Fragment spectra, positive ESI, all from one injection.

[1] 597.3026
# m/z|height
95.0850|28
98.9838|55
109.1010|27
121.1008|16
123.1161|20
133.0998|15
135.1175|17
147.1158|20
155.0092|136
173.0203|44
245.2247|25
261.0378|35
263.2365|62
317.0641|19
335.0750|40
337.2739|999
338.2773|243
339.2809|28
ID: The ion is C27H50O12P+. Elutes at 394 s.

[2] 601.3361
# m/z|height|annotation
85.1016|16|
95.0830|14|
98.9828|29|
109.0257|15|
109.0997|24|
123.1160|17|
127.0399|13|
155.0089|160|C3H8O5P+
173.0224|50|
261.0397|32|
267.2708|17|
317.0658|21|
335.0724|30|
341.3047|999|C21H41O3+
342.3075|274|
343.3132|31|
421.2668|14|
ID: Likely the lipid LPI 18:0 (C27H53O12P, [M+H]+). Estimated probability 0.78. Elutes at 442 s.

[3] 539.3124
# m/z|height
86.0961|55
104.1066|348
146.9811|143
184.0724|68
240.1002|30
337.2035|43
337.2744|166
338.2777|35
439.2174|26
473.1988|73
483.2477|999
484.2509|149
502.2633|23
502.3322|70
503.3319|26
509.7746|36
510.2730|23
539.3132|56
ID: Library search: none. Formula: undetermined. Neutral losses: C4H8 to 483.2477. Fragments with one fitting formula: 104.1066 C5H14NO+, 86.0961 C5H12N+. Often a marker: 104.1066 (choline); isomers are possible. Elutes at 410 s.

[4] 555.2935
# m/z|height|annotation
95.0822|39|
98.9835|140|H4O4P+
109.1000|36|
155.0099|999|C3H8O5P+
239.2354|130|C16H31O+
313.2736|296|
314.2807|76|
317.0693|56|
393.2371|35|
401.2880|31|
473.1963|91|
474.2081|38|
ID: Likely the lipid LPI 16:0 (C25H49O12P, [M+H-H2O]+). Estimated probability 0.74. Elutes at 406 s.

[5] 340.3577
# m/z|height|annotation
130.1226|47|C7H16NO+
184.0710|45|
284.2942|805|C18H38NO+ loss of C4H8
285.3040|90|
325.3219|36|
340.3573|999|C22H46NO+ precursor
ID: C22H46NO+; most likely C22H45NO as [M+H]+. No structure assigned. Estimated probability 0.73. Elutes at 592 s.
Possible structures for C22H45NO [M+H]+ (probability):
- N-butyloctadecanamide, CCCCCCCCCCCCCCCCCC(=O)NCCCC, p=0.19
- N-butan-2-yl-16-methylheptadecanamide, CCC(C)NC(=O)CCCCCCCCCCCCCCC(C)C, p=0.03
- not listed, p=0.78

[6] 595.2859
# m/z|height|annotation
120.9669|31|
176.9916|102|C3H7NaO5P+
195.0021|45|C3H9NaO6P+
203.0536|135|C8H11O6+
265.0096|282|
283.0186|530|C6H13NaO9P+
284.0228|76|
313.2729|639|C19H37O3+
314.2792|135|
315.2824|30|
353.2634|74|C19H38NaO4+
357.0585|95|
415.2223|510|
416.2279|111|
433.2337|244|C21H38O7P+ loss of C4H11NaO5
434.2374|44|
577.2644|29|
595.2859|999|C25H49NaO12P+ precursor
ID: Likely the lipid LPI 16:0 (C25H49O12P, [M+Na]+). Estimated probability 0.83. Elutes at 406 s.

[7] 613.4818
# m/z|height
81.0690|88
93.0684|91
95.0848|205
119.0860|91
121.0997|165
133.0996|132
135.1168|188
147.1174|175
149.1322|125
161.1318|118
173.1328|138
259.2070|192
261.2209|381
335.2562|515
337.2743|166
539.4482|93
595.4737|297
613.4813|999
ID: The ion is C39H65O5+. A better scan would help confirm this. Elutes at 577 s.

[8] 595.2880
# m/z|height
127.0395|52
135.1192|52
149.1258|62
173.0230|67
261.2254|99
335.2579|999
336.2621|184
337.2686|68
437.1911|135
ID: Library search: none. Formula: undetermined. Elutes at 378 s.

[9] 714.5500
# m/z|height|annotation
233.2259|43|C17H29+
245.2250|37|
250.2530|109|
262.2526|999|C18H32N+
263.2554|192|
272.2573|59|C16H34NO2+
280.2640|146|
281.2662|29|
504.4762|63|C33H62NO2+
505.4824|25|
516.4785|221|
517.4800|88|
518.4915|58|C34H64NO2+ loss of C6H12O7
519.4963|21|
534.4873|181|C34H64NO3+ loss of C6H12O6
535.4910|67|
696.5401|71|C40H74NO8+ loss of H2O
697.5447|38|
ID: A weak lead: HexCer 34:2;O3, C40H75NO9, [M+H]+. Estimated probability 0.53. Elutes at 595 s.

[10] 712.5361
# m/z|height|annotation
231.2092|96|C17H27+
243.2121|51|
248.2341|86|
260.2370|999|C18H30N+
261.2395|208|
262.2444|31|
278.2478|183|
279.2491|29|
304.2608|29|
514.4617|118|
515.4683|67|
516.4736|42|C34H62NO2+ loss of C6H12O7
532.4728|195|
533.4744|118|C31H65O6+ loss of C9H9NO3
575.5036|191|
576.5089|48|
694.5282|89|
695.5444|40|
ID: A weak lead: HexCer 34:3;O3, C40H73NO9, [M+H]+. Estimated probability 0.59. Elutes at 574 s.

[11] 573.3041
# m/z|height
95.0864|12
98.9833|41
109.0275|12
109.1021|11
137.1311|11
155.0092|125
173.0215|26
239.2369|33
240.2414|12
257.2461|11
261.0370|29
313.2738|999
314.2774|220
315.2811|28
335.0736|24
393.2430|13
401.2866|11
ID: The ion is C25H50O12P+. Elutes at 406 s.

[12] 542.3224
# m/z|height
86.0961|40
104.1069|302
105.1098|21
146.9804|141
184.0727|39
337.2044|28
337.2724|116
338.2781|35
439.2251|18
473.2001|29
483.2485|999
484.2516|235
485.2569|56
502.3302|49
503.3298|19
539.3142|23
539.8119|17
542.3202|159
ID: The ion is C26H50NNaO7P+. A better scan would help confirm this. Elutes at 409 s.

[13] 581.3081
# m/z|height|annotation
95.0857|38|
97.1021|43|
98.9831|145|H4O4P+
109.0295|40|
109.0987|70|
135.1148|45|
155.0096|999|C3H8O5P+
156.0114|37|
247.2418|69|C18H31+
248.2446|36|
265.2523|224|C18H33O+
266.2594|58|
317.0657|70|
339.2902|308|
340.2904|125|
427.3003|34|
ID: A weak lead: LPI 18:1, C27H51O12P, [M+H-H2O]+. Estimated probability 0.54. Elutes at 416 s.

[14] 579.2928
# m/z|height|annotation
95.0861|82|
98.9824|142|
107.0854|39|
109.1014|39|
121.0993|38|
123.1151|44|
133.1000|42|C10H13+
147.1208|41|
155.0096|999|C3H8O5P+
161.1317|49|C12H17+
175.1490|37|
243.0240|42|
245.2254|128|C18H29+
263.2369|259|
264.2395|87|
317.0644|65|C16H13O7+
337.2751|383|
338.2751|58|
ID: Tentative composition C27H48O11P+. Estimated probability 0.80. Elutes at 394 s.

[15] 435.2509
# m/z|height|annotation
81.0680|51|
93.0708|54|
95.0855|138|C7H11+
98.9840|389|H4O4P+
107.0856|63|C8H11+
109.1015|132|C8H13+
121.0998|71|C9H13+
123.1152|79|
133.1002|70|C10H13+
147.1170|70|C11H15+
149.1287|53|
155.0095|547|C3H8O5P+
173.0206|131|C3H10O6P+
175.1483|58|
245.2243|116|C18H29+ loss of C3H11O7P
263.2352|196|C18H31O+ loss of C3H9O6P
337.2742|999|
338.2790|191|
ID: The ion is C21H40O7P+. Estimated probability 1.00. Elutes at 429 s.

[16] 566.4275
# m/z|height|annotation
86.0961|137|C5H12N+
154.1581|25|
199.1800|458|C11H23N2O+
200.1830|75|
227.1749|999|C12H23N2O2+
228.1780|147|
267.2428|90|C16H31N2O+
295.2373|92|C17H31N2O2+
340.2591|518|
341.2631|108|
342.2656|19|
408.3190|49|C23H42N3O3+ loss of C7H14N2O2
409.3260|21|
425.3476|56|C23H45N4O3+ loss of C7H11NO2
426.3555|22|
453.3434|127|
454.3418|40|
538.4329|25|
ID: [M+H]+ of C30H55N5O5; a weak lead is Viscumamide, CCC(C)C1NC(=O)C(CC(C)C)NC(=O)C(C(C)CC)NC(=O)C(CC(C)C)NC(=O)C(CC(C)C)NC1=O or something close to it. Likely class: Carboxylic acids and derivatives. Estimated probability 0.52. Elutes at 433 s.
Possible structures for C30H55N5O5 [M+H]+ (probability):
- CC(C)CC1NC(=O)C(CC(C)C)NC(=O)C(CC(C)C)NC(=O)C(CC(C)C)NC(=O)C(CC(C)C)NC1=O, p=0.19
- Viscumamide, CCC(C)C1NC(=O)C(CC(C)C)NC(=O)C(C(C)CC)NC(=O)C(CC(C)C)NC(=O)C(CC(C)C)NC1=O, p=0.13
- Clavatustide C, CCC(C)C1NC(=O)C(CC(C)C)NC(=O)C(CC(C)C)NC(=O)C(CC(C)C)NC(=O)C(C(C)CC)NC1=O, p=0.07
- Cyclo-(L-Ile-Leu-Leu-Leu-Leu), CCC(C)C1NC(=O)C(CC(C)C)NC(=O)C(CC(C)C)NC(=O)C(CC(C)C)NC(=O)C(CC(C)C)NC1=O, p=0.07
- not listed, p=0.54

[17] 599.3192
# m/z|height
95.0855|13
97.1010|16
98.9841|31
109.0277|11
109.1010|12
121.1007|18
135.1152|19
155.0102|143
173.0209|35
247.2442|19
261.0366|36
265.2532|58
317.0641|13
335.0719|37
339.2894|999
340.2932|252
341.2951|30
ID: The ion is C27H52O12P+. Elutes at 415 s.

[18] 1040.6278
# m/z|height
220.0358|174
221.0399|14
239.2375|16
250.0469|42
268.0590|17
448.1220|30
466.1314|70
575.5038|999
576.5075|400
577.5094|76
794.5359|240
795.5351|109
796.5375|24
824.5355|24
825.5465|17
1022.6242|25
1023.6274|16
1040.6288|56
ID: C51H95NO18P+; most likely C51H94NO18P as [M+H]+. No structure assigned. Elutes at 621 s.

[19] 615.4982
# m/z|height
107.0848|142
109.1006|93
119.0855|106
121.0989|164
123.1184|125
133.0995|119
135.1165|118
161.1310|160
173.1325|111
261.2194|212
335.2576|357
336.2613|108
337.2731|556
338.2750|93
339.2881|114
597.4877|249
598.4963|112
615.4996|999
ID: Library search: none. Formula: undetermined. Fragments with one fitting formula: 135.1165 C10H15+, 119.0855 C9H11+, 109.1006 C8H13+, 107.0848 C8H11+. Elutes at 595 s.

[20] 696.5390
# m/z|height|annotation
233.2258|37|
245.2276|58|
250.2511|105|C17H32N+
262.2527|999|C18H32N+
263.2559|175|
272.2585|65|
280.2628|108|C18H34NO+
504.4799|54|
516.4774|243|
517.4847|88|
518.4938|66|
534.4955|37|
597.4913|161|
598.4849|36|
599.5043|116|
600.5076|48|
693.5281|78|
696.5436|54|C40H74NO8+ precursor
ID: A weak lead: HexCer 34:3;O2, C40H73NO8, [M+H]+. Estimated probability 0.66. Elutes at 598 s.

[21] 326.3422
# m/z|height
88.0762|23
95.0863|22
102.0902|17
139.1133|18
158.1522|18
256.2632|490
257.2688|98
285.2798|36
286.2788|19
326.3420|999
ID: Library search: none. Tentative formulas, best first: C21H44NO+, score 0.70. Top candidate: [M+H]+ of C21H43NO. Under C21H44NO+: main product ions: 256.2632 C16H34NO+, 88.0762 C4H10NO+. Elutes at 571 s.

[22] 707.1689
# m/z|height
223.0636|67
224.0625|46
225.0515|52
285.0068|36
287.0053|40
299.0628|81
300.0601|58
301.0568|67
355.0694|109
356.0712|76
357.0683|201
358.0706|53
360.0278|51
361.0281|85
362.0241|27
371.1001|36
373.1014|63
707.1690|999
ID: Likely siloxane background ion. A better scan would help confirm this. Estimated probability 0.93. Elutes at 602 s.

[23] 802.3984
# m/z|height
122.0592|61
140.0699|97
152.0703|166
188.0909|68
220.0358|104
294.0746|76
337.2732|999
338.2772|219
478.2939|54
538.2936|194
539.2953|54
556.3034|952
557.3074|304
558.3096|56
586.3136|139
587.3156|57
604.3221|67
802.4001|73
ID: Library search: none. Formula: undetermined. Fragments with one fitting formula: 152.0703 C8H10NO2+, 140.0699 C7H10NO2+, 122.0592 C7H8NO+. Elutes at 389 s.

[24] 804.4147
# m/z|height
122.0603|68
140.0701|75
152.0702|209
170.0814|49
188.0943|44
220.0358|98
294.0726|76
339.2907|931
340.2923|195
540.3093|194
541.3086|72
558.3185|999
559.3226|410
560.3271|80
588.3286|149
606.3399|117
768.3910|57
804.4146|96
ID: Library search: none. Formula: undetermined. Fragments with one fitting formula: 152.0702 C8H10NO2+, 140.0701 C7H10NO2+. Elutes at 408 s.

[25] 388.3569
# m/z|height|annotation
105.0695|999|C8H9+
122.0968|220|C8H12N+
184.0720|108|
284.2862|54|
388.3604|437|
ID: C26H46NO+; most likely C26H45NO as [M+H]+. No structure assigned. Estimated probability 0.82. Elutes at 597 s.
Possible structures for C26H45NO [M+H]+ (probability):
- N-(2-phenylethyl)octadecanamide, CCCCCCCCCCCCCCCCCC(=O)NCCc1ccccc1 (in silico), p=0.10
- not listed, p=0.90

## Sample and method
Source given for the study: food metagenome
Mass spectrometer: maXis
Preparation in this study: Ethanol extraction of food; C18 reversed-phase UHPLC, Bruker maXis Impact QTOF, positive polarity LC-MS/MS.
This injection: material: MILKY_WAY_Bar; extract: ethanol; method: C18 RP-UHPLC, positive mode, maXis Impact
Project: GFOP - Food - Plate23 candy complex
